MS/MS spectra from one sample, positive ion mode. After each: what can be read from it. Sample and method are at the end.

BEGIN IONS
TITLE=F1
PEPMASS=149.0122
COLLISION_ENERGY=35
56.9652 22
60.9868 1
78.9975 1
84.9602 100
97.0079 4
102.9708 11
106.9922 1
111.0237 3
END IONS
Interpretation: Likely calcium adduct ion: CaC3H9O4+. Confidence 0.96. The spectrum may be mixed. Retention time: 360 s.

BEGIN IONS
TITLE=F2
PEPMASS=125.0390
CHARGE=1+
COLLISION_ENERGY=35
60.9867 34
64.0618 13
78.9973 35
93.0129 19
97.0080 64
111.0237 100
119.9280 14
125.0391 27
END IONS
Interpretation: Likely aluminium adduct ion: AlC2H10O4+. Confidence 0.86. Retention time: 360 s.

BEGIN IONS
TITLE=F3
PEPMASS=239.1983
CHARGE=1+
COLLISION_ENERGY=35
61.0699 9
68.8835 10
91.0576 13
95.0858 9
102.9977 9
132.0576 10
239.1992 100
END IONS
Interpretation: Likely siloxane background ion. A better scan would help confirm this. Confidence 0.93. Retention time: 361 s.

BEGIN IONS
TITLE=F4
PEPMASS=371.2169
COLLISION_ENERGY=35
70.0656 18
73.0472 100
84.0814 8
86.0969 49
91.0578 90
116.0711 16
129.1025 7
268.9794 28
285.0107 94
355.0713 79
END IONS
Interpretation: Likely siloxane background ion. Confidence 0.95. The spectrum may be mixed. Retention time: 361 s.

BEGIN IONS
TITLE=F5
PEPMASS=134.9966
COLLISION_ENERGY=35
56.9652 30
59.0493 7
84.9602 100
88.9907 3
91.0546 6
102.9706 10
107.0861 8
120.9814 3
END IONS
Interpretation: Likely calcium adduct ion: CaC2H7O4+. Confidence 0.78. The spectrum may be mixed. Retention time: 361 s.

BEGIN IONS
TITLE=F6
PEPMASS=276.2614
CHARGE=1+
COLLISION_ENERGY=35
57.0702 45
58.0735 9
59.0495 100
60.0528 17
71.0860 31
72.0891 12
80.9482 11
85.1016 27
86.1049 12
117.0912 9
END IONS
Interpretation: C16H35O3+; most likely C16H34O3 as [M+H]+. No structure assigned. What was isolated is the M+1 isotope of that ion. Confidence 0.92. Retention time: 361 s.

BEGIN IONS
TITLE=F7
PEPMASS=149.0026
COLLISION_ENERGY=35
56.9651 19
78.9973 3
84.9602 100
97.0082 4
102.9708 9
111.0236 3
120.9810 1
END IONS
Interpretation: Likely calcium adduct ion: CaC5H5N2O+. Confidence 0.70. The spectrum may be mixed. Retention time: 362 s.

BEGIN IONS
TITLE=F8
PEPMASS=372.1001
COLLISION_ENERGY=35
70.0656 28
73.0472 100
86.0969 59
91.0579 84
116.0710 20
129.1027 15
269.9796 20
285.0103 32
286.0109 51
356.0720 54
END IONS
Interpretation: Low-mass fragments fit 129.1027 C6H13N2O+, 116.0710 C5H10NO2+, 86.0969 C5H12N+, 70.0656 C4H8N+. Often a marker: 86.0969 (leucine or isoleucine immonium), 70.0656 (proline immonium); isomers are possible. Retention time: 362 s.

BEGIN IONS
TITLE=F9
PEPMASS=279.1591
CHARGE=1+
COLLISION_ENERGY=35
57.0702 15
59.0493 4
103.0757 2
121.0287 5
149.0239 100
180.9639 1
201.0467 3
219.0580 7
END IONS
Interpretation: [M+H]+ of C16H22O4; probably Dibutyl phthalate, CCCCOC(=O)c1ccccc1C(=O)OCCCC or a near isomer. Class: Benzene and substituted derivatives. Confidence 0.82. Retention time: 362 s.
Assigned peaks: m/z 149.0239 C8H5O3+; m/z 121.0287 C7H5O2+; m/z 57.0702 C4H9+
Chance of each structure for C16H22O4 [M+H]+: 82% Dibutyl phthalate, CCCCOC(=O)c1ccccc1C(=O)OCCCC; 6% Diisobutyl phthalate, CC(C)COC(=O)c1ccccc1C(=O)OCC(C)C; 12% none of these

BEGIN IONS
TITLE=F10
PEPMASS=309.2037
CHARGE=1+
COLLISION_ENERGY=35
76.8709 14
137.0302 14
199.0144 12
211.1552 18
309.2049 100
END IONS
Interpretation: Ion formula C16H30NaO4+; adduct and structure open. Another ion of the same compound would help confirm this. Retention time: 362 s.

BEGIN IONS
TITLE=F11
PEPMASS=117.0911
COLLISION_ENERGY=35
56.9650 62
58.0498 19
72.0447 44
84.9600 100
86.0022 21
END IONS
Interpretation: C6H13O2+; most likely C6H12O2 as [M+H]+. No structure assigned. Much of the strong signal is not assigned to this ion. The spectrum may be mixed. Retention time: 362 s.

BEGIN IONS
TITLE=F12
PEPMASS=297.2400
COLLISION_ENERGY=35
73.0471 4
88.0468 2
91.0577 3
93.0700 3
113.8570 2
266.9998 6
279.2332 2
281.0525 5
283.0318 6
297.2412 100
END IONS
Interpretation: Ion formula C16H34NaO3+; adduct and structure open. Another ion of the same compound would help confirm this. Retention time: 363 s.

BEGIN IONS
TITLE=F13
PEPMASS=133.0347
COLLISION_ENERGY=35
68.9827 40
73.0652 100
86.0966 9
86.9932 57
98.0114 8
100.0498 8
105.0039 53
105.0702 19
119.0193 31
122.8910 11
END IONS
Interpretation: Likely magnesium adduct ion: MgC3H9O4+. Confidence 0.97. Retention time: 364 s.

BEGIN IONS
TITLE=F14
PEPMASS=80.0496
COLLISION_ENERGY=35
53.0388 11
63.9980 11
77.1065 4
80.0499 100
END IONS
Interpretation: Tentative composition C5H6N+. Retention time: 364 s.

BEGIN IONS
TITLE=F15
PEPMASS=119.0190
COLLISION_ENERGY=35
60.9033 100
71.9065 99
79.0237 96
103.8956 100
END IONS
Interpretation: Likely inorganic or metal-containing ion. Confidence 0.65. Retention time: 364 s.

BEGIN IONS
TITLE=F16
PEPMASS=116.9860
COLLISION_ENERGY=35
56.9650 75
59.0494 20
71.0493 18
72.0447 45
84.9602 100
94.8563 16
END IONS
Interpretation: Likely inorganic or metal-containing ion. A better scan would help confirm this. Confidence 0.78. Retention time: 365 s.

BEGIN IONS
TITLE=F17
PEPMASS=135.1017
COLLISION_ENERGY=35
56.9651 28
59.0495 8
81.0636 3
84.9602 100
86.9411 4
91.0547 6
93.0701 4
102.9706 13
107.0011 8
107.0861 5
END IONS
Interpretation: Tentative composition C6H15O3+. Much of the strong signal is not assigned to this ion. The spectrum may be mixed. Retention time: 365 s.

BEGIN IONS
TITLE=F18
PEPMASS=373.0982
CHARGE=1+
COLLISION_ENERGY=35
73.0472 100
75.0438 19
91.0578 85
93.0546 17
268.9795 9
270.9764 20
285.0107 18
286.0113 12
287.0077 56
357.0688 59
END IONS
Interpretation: Likely siloxane background ion. Confidence 0.95. Retention time: 365 s.

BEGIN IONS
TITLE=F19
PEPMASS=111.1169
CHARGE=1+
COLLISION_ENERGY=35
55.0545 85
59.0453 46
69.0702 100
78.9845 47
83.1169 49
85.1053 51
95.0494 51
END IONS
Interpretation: Ion formula C8H15+; adduct and structure open. A better scan would help confirm this. Retention time: 365 s.

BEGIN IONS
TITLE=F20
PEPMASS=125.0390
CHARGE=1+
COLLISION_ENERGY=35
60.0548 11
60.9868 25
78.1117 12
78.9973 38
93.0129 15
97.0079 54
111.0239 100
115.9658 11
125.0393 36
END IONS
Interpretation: Likely aluminium adduct ion: AlC2H10O4+. Confidence 0.86. Retention time: 366 s.

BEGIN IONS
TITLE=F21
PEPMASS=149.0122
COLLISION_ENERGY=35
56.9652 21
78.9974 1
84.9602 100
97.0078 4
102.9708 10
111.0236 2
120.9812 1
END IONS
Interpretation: Likely calcium adduct ion: CaC3H9O4+. Confidence 0.96. The spectrum may be mixed. Retention time: 366 s.

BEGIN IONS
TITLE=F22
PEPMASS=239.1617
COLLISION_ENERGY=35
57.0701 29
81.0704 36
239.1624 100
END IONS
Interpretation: Likely siloxane background ion. A better scan would help confirm this. Confidence 0.93. The spectrum may be mixed. Retention time: 366 s.

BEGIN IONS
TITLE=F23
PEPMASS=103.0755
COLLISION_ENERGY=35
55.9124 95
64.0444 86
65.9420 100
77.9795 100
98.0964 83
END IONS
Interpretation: C5H11O2+; most likely C5H10O2 as [M+H]+. No structure assigned. Much of the strong signal is not assigned to this ion. Retention time: 366 s.

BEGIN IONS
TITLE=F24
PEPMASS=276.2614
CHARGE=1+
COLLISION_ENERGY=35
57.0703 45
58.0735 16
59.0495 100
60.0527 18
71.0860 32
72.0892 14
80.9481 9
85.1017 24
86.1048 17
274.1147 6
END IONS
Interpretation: C16H35O3+; most likely C16H34O3 as [M+H]+. No structure assigned. What was isolated is the M+1 isotope of that ion. Confidence 0.92. Retention time: 367 s.

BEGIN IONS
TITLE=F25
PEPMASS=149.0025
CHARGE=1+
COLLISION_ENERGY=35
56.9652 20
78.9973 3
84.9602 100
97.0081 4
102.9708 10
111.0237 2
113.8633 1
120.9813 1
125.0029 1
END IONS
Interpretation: Likely calcium adduct ion: CaC5H5N2O+. Confidence 0.70. The spectrum may be mixed. Retention time: 367 s.

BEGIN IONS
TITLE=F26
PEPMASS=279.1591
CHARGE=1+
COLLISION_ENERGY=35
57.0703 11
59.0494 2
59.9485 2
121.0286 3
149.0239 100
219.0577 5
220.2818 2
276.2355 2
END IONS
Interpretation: [M+H]+ of C16H22O4; probably Dibutyl phthalate, CCCCOC(=O)c1ccccc1C(=O)OCCCC or a near isomer. Class: Benzene and substituted derivatives. Confidence 0.82. Retention time: 367 s.
Assigned peaks: m/z 149.0239 C8H5O3+; m/z 57.0703 C4H9+
Chance of each structure for C16H22O4 [M+H]+: 82% Dibutyl phthalate, CCCCOC(=O)c1ccccc1C(=O)OCCCC; 6% Diisobutyl phthalate, CC(C)COC(=O)c1ccccc1C(=O)OCC(C)C; 12% none of these

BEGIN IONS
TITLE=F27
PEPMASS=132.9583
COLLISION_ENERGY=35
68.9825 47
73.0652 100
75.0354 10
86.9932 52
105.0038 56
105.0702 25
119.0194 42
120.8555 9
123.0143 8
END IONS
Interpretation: Unassigned. The spectrum may be mixed. Retention time: 367 s.

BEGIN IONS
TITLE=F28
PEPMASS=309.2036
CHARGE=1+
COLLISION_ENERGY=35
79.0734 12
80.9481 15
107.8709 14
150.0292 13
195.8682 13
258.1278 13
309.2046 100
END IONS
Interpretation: Ion formula C16H30NaO4+; adduct and structure open. Another ion of the same compound would help confirm this. Retention time: 367 s.

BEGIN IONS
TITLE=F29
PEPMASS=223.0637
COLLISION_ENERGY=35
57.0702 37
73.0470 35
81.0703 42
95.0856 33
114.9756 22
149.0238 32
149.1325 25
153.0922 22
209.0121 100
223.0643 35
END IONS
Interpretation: Low-mass fragments fit 95.0856 C7H11+, 81.0703 C6H9+, 57.0702 C4H9+. Retention time: 368 s.

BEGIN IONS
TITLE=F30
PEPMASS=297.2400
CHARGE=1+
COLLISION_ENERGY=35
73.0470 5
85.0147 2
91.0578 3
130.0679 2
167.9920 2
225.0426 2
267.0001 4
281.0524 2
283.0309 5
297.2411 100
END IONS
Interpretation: Ion formula C16H34NaO3+; adduct and structure open. Another ion of the same compound would help confirm this. Retention time: 368 s.

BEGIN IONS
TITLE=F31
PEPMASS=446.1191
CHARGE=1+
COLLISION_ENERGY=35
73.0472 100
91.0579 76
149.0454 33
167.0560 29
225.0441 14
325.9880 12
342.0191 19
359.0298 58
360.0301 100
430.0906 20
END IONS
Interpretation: Likely siloxane background ion. Confidence 0.95. Retention time: 368 s.

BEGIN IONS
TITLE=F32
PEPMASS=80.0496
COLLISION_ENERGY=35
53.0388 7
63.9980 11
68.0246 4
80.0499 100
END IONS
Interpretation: Tentative composition C5H6N+. Retention time: 369 s.

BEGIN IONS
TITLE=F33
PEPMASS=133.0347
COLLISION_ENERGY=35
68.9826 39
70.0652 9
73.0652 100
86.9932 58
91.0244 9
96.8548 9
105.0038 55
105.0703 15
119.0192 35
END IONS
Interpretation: Likely magnesium adduct ion: MgC3H9O4+. Confidence 0.97. The spectrum may be mixed. Retention time: 369 s.

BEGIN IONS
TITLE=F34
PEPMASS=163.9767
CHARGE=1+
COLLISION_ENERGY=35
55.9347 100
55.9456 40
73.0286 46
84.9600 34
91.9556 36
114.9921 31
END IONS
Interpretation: Likely inorganic or metal-containing ion. Confidence 0.80. Retention time: 369 s.

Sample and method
Species: Vibrio cholerae
MS platform: Thermo Fusion Orbitrap
Strain: N16961 background
Material: bacterial cells
Method: rp pos
This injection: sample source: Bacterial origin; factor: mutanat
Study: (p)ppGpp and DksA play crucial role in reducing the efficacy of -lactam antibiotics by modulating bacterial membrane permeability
